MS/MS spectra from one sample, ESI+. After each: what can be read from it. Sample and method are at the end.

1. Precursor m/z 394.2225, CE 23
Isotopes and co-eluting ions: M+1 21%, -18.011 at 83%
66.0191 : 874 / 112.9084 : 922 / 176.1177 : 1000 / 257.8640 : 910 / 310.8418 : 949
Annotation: Ion formula probably C21H32NO6+. This ion alone may not settle the call. Observed at 597 s.

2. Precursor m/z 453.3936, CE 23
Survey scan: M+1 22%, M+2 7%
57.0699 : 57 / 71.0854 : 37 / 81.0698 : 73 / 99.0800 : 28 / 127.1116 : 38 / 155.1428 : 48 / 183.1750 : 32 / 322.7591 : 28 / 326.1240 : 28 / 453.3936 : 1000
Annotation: C28H53O4+; most likely C28H52O4 as [M+H]+. No structure assigned. Confidence 0.71. Observed at 597 s.
Candidates for C28H52O4 [M+H]+, with the chance of each: bis(8-methylnonyl) cyclohexane-1,2-dicarboxylate, CC(C)CCCCCCCOC(=O)C1CCCCC1C(=O)OCCCCCCCC(C)C (0.21); CC(C)CCCCCCCCCOC(=O)C1CCCCC1C(=O)OCCCCCC(C)C (0.15); CC(C)CCCCCCCCOC(=O)C1CCCCC1C(=O)OCCCCCCC(C)C (0.12); CC(C)CCCCCCCCCCOC(=O)C1CCCCC1C(=O)OCCCCC(C)C (0.10); CCCCCC(CCC)COC(=O)C1CCCCC1C(=O)OCCCCCCCC(C)C (0.03); not listed (0.39)
Peaks: m/z 453.3936 precursor; m/z 183.1750 C12H23O+; m/z 155.1428 C10H19O+; m/z 127.1116 C8H15O+; m/z 99.0800 C6H11O+; m/z 81.0698 C6H9+; m/z 71.0854 C5H11+; m/z 57.0699 C4H9+

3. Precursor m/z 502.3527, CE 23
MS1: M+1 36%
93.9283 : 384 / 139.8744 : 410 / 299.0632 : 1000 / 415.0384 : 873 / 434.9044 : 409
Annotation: Reads as siloxane background ion. A better scan would help confirm this. Confidence 0.93. Observed at 598 s.

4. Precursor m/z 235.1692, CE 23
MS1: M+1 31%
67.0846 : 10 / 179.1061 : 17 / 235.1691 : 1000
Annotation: Ion formula C15H23O2+; adduct and structure open. A better scan would help confirm this. Confidence 0.97. Observed at 599 s.
Peaks: m/z 235.1691 precursor; m/z 179.1061 C11H15O2+ loss of C4H8

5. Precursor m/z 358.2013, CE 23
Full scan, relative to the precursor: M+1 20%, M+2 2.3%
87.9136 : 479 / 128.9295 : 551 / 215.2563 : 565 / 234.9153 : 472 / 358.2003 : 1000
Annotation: Ion formula probably C21H28NO4+. Observed at 599 s.

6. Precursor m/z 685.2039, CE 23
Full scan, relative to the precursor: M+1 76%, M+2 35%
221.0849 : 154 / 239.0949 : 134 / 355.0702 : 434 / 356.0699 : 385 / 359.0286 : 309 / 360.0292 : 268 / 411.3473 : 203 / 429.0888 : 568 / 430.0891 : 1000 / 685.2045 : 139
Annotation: Reads as siloxane background ion. Confidence 0.95. Observed at 599 s.

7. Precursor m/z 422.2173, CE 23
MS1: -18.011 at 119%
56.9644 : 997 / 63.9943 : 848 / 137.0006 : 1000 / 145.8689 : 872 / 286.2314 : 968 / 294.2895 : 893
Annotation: Ion formula probably C22H32NO7+. This ion alone may not settle the call. Much of the strong signal is not assigned to this ion. Observed at 599 s.

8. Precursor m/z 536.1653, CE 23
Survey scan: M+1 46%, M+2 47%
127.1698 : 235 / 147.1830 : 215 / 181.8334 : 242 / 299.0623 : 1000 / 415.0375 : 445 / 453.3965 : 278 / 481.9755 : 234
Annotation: Reads as siloxane background ion. A better scan would help confirm this. Confidence 0.93. Observed at 600 s.

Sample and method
Source: Homo sapiens
Acquired on: Thermo Orbitrap Exploris 240
Preparation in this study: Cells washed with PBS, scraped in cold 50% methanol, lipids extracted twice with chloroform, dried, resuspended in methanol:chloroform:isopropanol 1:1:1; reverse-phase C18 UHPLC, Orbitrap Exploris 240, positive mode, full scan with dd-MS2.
Strain: HFF-hTERT fibroblasts
Material: cultured fibroblast cells
Time: 48 hours post infection
Treatment: mock infection
Sample: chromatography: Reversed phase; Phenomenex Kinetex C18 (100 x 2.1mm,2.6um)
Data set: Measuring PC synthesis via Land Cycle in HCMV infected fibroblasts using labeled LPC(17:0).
